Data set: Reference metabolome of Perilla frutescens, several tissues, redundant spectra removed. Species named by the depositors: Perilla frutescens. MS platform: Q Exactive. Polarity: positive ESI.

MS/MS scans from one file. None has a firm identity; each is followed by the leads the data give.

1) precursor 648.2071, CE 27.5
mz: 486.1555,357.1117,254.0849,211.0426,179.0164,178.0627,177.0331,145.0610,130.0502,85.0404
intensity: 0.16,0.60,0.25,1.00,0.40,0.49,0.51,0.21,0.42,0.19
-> Losses from the precursor: C6H10O5 to 486.1555. Small ions: 145.0610 C5H9N2O3+, 130.0502 C5H8NO3+.

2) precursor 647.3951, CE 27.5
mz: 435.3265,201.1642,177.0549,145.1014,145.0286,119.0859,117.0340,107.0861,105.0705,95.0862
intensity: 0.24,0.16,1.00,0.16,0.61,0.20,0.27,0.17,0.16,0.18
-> Best ion formula, uncertain: C40H55O7+. Class: Prenol lipids.
Assigned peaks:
- m/z 95.0862 C7H11+
- m/z 105.0705 C8H9+
- m/z 107.0861 C8H11+
- m/z 117.0340 C8H5O+
- m/z 119.0859 C9H11+
- m/z 145.0286 C9H5O2+
- m/z 145.1014 C11H13+
- m/z 177.0549 C10H9O3+
- m/z 201.1642 C15H21+
- m/z 435.3265 C30H43O2+

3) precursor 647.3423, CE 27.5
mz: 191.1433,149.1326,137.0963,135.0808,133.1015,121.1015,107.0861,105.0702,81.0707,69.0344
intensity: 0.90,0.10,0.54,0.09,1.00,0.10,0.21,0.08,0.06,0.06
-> Candidate ion formulas, none certain: C35H51O11+ 0.63. If right, neutral C35H50O11, [M+H]+. If C35H51O11+: fragments: 191.1433 C13H19O+, 149.1326 C11H17+, 137.0963 C9H13O+, 135.0808 C9H11O+, 133.1015 C10H13+, 121.1015 C9H13+, 107.0861 C8H11+, 105.0702 C8H9+, 81.0707 C6H9+, 69.0344 C4H5O+.

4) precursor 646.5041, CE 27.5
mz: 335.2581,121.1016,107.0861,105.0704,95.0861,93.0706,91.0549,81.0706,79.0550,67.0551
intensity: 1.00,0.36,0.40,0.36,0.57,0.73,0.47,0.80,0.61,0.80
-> Best ion formula, uncertain: C39H68NO6+.
Assigned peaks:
- m/z 67.0551 C5H7+
- m/z 79.0550 C6H7+
- m/z 81.0706 C6H9+
- m/z 91.0549 C7H7+
- m/z 93.0706 C7H9+
- m/z 95.0861 C7H11+
- m/z 105.0704 C8H9+
- m/z 107.0861 C8H11+
- m/z 121.1016 C9H13+
- m/z 335.2581 C21H35O3+

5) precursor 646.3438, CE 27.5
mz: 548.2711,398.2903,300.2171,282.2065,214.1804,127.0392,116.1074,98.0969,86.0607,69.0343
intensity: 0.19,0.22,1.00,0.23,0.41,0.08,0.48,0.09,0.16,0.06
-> Best ion formula, uncertain: C31H52NO13+.
Assigned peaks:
- m/z 69.0343 C4H5O+
- m/z 86.0607 C4H8NO+
- m/z 98.0969 C6H12N+
- m/z 116.1074 C6H14NO+
- m/z 127.0392 C6H7O3+
- m/z 214.1804 C12H24NO2+
- m/z 282.2065 C16H28NO3+
- m/z 300.2171 C16H30NO4+
- m/z 398.2903 C22H40NO5+
- m/z 548.2711 C25H42NO12+ loss of C6H10O

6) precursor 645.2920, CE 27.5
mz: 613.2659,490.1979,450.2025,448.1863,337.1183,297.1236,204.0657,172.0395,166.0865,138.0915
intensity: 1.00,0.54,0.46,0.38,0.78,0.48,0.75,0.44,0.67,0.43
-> C35H41N4O8+; most likely C35H40N4O8 as [M+H]+. No structure assigned. Class: Tetrapyrroles and derivatives.
Ranked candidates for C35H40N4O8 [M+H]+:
- C=CC1=C(C)C(Cc2[nH]c(C3c4[nH]c(Cc5[nH]c(C=O)c(C)c5CCO)c(C)c4C(=O)C3C(=O)OC)c(CCC(=O)O)c2C)NC1=O (0.31)
- C=CC1C(=O)NC(Cc2[nH]c(C3c4[nH]c(Cc5[nH]c(C=O)c(C)c5CCO)c(C)c4C(=O)C3C(=O)OC)c(CCC(=O)O)c2C)=C1C (0.11)
- something else (0.58)
Assigned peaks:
- m/z 138.0915 C8H12NO+
- m/z 166.0865 C9H12NO2+
- m/z 172.0395 C10H6NO2+
- m/z 204.0657 C11H10NO3+
- m/z 297.1236 C17H17N2O3+
- m/z 337.1183 C19H17N2O4+
- m/z 448.1863 C22H28N2O8+•
- m/z 450.2025 C25H28N3O5+ loss of C10H13NO3
- m/z 490.1979 C27H28N3O6+ loss of C8H13NO2
- m/z 613.2659 C34H37N4O7+ loss of CH4O

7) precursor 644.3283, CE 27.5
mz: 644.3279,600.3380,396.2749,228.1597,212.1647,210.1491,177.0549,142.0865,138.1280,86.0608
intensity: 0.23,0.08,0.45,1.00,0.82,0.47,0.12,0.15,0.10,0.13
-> Candidate ion formulas, none certain: C31H50NO13+ 0.77. If C31H50NO13+: fragment formulas: 600.3380 C30H50NO11+, 396.2749 C22H38NO5+, 228.1597 C12H22NO3+, 212.1647 C12H22NO2+, 210.1491 C12H20NO2+, 177.0549 C10H9O3+.

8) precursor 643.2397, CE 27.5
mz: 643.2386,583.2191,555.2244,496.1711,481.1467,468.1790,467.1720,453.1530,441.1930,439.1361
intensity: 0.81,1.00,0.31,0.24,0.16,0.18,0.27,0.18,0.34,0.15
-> C34H35N4O9+; most likely C34H34N4O9 as [M+H]+. No structure assigned.
Assigned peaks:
- m/z 453.1530 C23H23N3O7+•
- m/z 496.1711 C25H26N3O8+ loss of C9H9NO
- m/z 555.2244 C31H31N4O6+ loss of C3H4O3
- m/z 583.2191 C32H31N4O7+ loss of C2H4O2
- m/z 643.2386 C34H35N4O9+ (precursor)
